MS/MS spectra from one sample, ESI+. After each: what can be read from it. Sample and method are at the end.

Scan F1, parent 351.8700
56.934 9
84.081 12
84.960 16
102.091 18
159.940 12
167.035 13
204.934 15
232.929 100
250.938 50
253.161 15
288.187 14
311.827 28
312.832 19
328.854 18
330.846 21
Likely inorganic or metal-containing ion. It comes off at 504 s.

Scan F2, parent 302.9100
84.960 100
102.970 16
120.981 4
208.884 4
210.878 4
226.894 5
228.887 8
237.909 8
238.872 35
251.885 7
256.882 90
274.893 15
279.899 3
Likely inorganic or metal-containing ion. It comes off at 504 s.

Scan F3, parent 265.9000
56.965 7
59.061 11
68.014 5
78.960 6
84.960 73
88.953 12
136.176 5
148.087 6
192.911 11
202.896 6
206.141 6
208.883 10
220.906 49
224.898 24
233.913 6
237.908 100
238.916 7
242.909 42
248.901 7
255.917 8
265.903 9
Likely inorganic or metal-containing ion. It comes off at 504 s.

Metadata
Instrument: Q Exactive
Preparation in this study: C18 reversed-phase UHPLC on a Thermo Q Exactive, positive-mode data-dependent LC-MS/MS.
Run details: method: C18 reversed-phase UHPLC, Q Exactive, positive mode; run type: standard; material: standard mix
Data set: EMP 500 Metabolomics
Keywords: EMP500, Earth Microbiome Project, Metabolomics
